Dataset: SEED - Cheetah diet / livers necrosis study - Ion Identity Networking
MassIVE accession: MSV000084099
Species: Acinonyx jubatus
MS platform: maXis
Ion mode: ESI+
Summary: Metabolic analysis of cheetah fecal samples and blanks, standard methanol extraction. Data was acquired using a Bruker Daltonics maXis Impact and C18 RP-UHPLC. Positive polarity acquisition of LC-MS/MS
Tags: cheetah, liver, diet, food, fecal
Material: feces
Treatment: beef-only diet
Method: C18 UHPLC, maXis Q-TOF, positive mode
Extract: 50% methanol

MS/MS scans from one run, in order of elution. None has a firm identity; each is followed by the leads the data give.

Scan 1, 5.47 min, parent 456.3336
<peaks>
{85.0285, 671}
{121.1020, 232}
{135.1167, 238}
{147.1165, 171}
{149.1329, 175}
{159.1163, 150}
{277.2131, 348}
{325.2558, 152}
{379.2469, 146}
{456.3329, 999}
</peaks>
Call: Ion formula probably C26H42N5O2+.
Candidates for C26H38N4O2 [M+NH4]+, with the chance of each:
CC(C(=O)C1CCC2C3CCC4CC(C)(O)CCC4(C)C3CCC12C)n1ncc(C#N)n1 0.15
something else 0.85
Peak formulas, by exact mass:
85.0285: C4H5O2+
121.1020: C9H13+
135.1167: C10H15+
147.1165: C11H15+
149.1329: C11H17+
159.1163: C12H15+
456.3329: C26H42N5O2+ (precursor)

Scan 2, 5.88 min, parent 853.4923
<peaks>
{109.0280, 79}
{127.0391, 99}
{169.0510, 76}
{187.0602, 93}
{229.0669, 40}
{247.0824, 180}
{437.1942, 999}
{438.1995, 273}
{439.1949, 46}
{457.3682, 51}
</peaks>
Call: Ion C45H73O15+, likely [M+H]+ of C45H72O15; structure open.

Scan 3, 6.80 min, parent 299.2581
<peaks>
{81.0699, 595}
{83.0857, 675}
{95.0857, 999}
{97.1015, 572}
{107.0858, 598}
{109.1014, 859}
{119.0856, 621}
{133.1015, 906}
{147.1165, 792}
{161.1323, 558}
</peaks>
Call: Tentatively the lipid FA 18:1;O (C18H34O3, [M+H]+).
Peak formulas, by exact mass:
81.0699: C6H9+
83.0857: C6H11+
95.0857: C7H11+
97.1015: C7H13+
107.0858: C8H11+
109.1014: C8H13+
119.0856: C9H11+
133.1015: C10H13+
147.1165: C11H15+
161.1323: C12H17+

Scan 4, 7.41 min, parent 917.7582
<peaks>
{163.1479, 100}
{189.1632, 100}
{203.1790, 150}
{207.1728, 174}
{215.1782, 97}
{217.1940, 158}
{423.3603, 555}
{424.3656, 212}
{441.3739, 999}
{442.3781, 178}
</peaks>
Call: The ion is C60H101O6+.

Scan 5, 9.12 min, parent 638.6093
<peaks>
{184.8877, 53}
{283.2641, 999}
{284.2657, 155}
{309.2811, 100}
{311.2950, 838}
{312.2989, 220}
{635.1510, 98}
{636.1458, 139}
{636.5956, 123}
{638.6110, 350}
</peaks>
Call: Ion formula probably C40H80NO4+.
Peak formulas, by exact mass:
283.2641: C18H35O2+
311.2950: C20H39O2+
638.6110: C40H80NO4+ (precursor)
